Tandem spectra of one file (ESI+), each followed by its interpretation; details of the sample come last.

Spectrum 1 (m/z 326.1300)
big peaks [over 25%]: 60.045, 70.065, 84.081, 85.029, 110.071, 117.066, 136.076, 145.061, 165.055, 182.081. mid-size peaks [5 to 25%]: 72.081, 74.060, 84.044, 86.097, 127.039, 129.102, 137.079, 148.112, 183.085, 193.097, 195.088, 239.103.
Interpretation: Fragments with one fitting formula: 148.112 C10H14N+, 145.061 C5H9N2O3+, 117.066 C4H9N2O2+, 86.097 C5H12N+, 85.029 C4H5O2+, 84.081 C5H10N+, 84.044 C4H6NO+, 74.060 C3H8NO+, 72.081 C4H10N+, 70.065 C4H8N+, 60.045 C2H6NO+. Formula: undetermined. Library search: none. Elutes at 30 s.

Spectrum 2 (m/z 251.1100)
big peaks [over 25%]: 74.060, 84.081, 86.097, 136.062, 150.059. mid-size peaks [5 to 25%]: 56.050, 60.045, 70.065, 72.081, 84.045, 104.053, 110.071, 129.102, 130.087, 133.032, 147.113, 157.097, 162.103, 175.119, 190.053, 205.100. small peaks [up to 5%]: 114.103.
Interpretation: Fragments with one fitting formula: 147.113 C6H15N2O2+, 86.097 C5H12N+, 84.081 C5H10N+, 84.045 C4H6NO+, 74.060 C3H8NO+, 72.081 C4H10N+, 70.065 C4H8N+, 60.045 C2H6NO+. Formula: undetermined. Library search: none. Elutes at 26 s.

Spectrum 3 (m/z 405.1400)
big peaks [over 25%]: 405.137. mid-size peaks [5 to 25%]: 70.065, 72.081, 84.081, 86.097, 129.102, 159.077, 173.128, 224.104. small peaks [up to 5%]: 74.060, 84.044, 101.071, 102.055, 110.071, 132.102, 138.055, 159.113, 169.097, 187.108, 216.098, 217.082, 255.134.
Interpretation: Fragments with one fitting formula: 110.071 C5H8N3+, 102.055 C4H8NO2+, 101.071 C4H9N2O+, 86.097 C5H12N+, 84.081 C5H10N+, 84.044 C4H6NO+, 74.060 C3H8NO+, 72.081 C4H10N+, 70.065 C4H8N+. Tentative formulas, best first: C18H21N4O7+ (score 0.20, explains 100%). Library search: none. Elutes at 27 s.

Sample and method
Organism or sample type: Rattus norvegicus
Instrument: Q Exactive
Preparation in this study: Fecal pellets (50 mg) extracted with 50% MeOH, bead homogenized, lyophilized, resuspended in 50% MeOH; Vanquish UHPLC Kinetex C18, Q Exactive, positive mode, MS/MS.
Material: feces
Dataset: ONR RatStudy
Repository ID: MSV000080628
